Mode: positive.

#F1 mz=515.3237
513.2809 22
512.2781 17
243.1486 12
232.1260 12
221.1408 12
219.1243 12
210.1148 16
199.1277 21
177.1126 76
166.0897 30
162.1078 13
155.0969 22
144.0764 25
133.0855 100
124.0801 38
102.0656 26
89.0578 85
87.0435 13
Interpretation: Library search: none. Formula: undetermined. By mass alone: 144.0764 C5H10N3O2+, 102.0656 C3H8N3O+, 87.0435 C4H7O2+. Eluted at 219 s.

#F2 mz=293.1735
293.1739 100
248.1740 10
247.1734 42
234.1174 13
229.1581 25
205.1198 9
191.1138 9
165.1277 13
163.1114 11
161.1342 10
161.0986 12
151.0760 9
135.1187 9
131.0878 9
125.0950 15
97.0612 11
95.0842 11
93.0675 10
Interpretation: Composition C17H25O4+; not identified further. A better scan would help confirm this. Eluted at 220 s.

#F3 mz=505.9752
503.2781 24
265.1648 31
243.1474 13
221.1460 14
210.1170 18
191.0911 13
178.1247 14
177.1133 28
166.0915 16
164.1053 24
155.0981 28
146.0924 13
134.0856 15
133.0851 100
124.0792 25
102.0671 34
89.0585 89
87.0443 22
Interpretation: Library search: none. Formula: undetermined. By mass alone: 146.0924 C5H12N3O2+, 87.0443 C4H7O2+. Eluted at 220 s.

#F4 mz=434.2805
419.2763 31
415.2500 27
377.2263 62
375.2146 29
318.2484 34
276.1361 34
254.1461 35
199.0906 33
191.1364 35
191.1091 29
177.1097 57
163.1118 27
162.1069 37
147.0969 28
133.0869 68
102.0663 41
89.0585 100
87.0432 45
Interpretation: Fragments: 163.1118 C11H15O+, 102.0663 C3H8N3O+, 87.0432 C4H7O2+. Ion formula probably C27H36N3O2+. Eluted at 220 s.

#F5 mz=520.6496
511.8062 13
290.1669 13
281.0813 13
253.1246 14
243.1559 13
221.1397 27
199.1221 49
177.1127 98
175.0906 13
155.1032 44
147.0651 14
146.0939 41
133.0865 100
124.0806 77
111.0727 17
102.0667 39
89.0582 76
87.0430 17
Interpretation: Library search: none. Formula: undetermined. By mass alone: 133.0865 C6H13O3+. Often a marker: 133.0865 (polyethylene glycol unit); isomers are possible. Eluted at 221 s.

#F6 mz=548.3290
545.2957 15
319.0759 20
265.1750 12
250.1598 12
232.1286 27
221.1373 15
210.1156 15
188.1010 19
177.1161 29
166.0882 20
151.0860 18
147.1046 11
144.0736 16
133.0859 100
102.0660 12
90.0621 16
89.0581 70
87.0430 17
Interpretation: Ion formula probably C23H50NO13+. The call may need more than this one scan. Eluted at 222 s.

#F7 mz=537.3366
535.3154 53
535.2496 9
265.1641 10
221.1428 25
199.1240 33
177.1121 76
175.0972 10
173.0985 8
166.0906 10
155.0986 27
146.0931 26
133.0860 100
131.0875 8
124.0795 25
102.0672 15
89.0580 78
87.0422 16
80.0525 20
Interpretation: Ion formula probably C27H54O6PS+. A better scan would help confirm this. Eluted at 222 s.

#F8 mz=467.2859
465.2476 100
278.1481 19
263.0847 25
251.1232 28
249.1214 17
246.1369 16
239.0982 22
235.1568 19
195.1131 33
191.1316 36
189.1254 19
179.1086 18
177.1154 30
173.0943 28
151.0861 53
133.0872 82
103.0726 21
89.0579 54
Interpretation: Ion formula probably C22H43O10+. A better scan would help confirm this. Some main peaks are unassigned, so the spectrum may be mixed. Eluted at 222 s.

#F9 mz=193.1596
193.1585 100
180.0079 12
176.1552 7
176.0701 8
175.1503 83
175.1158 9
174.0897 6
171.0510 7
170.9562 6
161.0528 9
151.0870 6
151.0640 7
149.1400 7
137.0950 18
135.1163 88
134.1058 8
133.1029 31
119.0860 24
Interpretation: Ion formula probably C13H21O+. A better scan would help confirm this. Eluted at 223 s.

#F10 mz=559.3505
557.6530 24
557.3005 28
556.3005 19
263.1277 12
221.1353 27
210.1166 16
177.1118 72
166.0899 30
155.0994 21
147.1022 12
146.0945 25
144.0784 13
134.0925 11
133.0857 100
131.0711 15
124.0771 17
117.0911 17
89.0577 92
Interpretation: Ion formula probably C29H51O10+. A better scan would help confirm this. Eluted at 224 s.

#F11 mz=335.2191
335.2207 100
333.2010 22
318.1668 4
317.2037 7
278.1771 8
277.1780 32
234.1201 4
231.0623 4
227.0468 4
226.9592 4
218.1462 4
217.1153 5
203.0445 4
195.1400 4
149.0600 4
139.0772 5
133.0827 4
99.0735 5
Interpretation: Fragments: 277.1780 C15H26NaO3+, 149.0600 C9H9O2+. Ion formula probably C18H32NaO4+. Eluted at 224 s.

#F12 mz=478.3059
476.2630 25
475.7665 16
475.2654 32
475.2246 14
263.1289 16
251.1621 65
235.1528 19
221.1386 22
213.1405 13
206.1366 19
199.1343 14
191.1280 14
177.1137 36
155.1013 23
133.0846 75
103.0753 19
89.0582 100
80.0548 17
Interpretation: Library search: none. Formula: undetermined. By mass alone: 103.0753 C5H11O2+. Eluted at 224 s.

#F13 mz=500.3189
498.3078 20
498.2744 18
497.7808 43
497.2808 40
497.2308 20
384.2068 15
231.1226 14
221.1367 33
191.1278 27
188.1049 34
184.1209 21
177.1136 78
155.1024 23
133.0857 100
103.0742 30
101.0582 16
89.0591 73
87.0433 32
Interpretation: Ion formula probably C26H46NO8+. A better scan would help confirm this. Eluted at 225 s.

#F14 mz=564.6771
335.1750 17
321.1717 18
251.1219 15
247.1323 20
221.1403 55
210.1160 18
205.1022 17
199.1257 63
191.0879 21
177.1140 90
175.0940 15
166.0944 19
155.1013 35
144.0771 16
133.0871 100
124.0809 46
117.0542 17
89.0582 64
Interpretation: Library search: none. Formula: undetermined. By mass alone: 117.0542 C5H9O3+. Eluted at 226 s.

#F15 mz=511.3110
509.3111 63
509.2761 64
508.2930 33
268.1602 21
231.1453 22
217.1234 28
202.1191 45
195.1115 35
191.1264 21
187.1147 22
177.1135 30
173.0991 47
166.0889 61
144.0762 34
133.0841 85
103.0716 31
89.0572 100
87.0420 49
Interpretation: Ion formula probably C24H47O11+. A better scan would help confirm this. Some main peaks are unassigned, so the spectrum may be mixed. Eluted at 226 s.

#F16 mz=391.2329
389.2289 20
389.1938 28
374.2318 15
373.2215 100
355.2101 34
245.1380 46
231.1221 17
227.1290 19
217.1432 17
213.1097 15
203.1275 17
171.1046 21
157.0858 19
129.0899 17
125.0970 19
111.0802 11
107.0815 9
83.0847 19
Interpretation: Main product ions: 373.2215 C19H33O7+, 355.2101 C19H31O6+, 245.1380 C12H21O5+. Ion formula probably C19H35O8+. Eluted at 226 s.

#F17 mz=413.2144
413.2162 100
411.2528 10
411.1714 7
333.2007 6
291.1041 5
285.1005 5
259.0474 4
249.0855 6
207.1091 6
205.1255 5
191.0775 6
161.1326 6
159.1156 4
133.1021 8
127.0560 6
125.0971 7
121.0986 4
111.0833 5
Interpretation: Composition C19H34NaO8+; not identified further. Another ion of the same compound would help confirm this. Eluted at 226 s.

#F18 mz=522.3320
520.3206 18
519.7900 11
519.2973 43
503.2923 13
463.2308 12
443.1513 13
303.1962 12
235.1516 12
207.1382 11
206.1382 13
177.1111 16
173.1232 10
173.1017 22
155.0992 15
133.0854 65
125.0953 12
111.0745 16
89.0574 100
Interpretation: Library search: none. Formula: undetermined. Eluted at 228 s.

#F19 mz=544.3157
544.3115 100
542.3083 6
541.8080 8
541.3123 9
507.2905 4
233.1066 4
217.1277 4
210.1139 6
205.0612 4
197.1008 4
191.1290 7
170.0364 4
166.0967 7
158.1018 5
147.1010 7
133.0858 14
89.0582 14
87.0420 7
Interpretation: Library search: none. Formula: undetermined. By mass alone: 133.0858 C6H13O3+. Often a marker: 133.0858 (polyethylene glycol unit); isomers are possible. Eluted at 228 s.

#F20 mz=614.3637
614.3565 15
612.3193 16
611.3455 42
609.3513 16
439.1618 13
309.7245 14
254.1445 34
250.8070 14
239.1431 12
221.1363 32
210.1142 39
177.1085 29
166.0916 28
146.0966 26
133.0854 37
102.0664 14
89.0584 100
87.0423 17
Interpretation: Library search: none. Formula: undetermined. By mass alone: 146.0966 C10H12N+, 102.0664 C3H8N3O+. Eluted at 228 s.

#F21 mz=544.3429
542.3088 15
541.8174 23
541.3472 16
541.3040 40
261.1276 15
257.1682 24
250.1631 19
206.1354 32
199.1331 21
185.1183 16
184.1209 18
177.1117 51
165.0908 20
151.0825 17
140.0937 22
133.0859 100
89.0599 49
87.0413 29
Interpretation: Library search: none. Formula: undetermined. By mass alone: 133.0859 C6H13O3+, 89.0599 C4H9O2+. Often a marker: 133.0859 (polyethylene glycol unit), 89.0599 (polyethylene glycol unit); isomers are possible. Eluted at 229 s.

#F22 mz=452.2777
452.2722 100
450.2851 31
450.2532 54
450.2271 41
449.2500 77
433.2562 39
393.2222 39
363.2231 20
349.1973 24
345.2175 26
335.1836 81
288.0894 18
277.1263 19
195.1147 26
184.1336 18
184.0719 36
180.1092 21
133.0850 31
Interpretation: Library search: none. Formula: undetermined. Eluted at 230 s.

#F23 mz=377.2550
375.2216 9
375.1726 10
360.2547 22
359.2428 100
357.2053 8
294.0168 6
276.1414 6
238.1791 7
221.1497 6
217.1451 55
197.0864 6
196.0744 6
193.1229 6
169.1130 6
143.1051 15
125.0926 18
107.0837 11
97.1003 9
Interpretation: Ion formula probably C19H37O7+. A better scan would help confirm this. Eluted at 230 s.

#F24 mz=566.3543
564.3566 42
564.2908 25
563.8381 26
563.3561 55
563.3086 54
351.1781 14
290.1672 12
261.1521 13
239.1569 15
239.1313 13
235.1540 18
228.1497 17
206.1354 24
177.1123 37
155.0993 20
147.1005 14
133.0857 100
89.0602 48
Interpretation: Ion formula probably C27H52NO11+. A better scan would help confirm this. Eluted at 230 s.

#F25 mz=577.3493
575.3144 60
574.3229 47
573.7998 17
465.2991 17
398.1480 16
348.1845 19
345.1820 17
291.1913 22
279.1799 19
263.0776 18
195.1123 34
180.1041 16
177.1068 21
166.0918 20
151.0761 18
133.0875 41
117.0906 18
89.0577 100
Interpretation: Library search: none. Formula: undetermined. By mass alone: 151.0761 C9H11O2+. Eluted at 231 s.
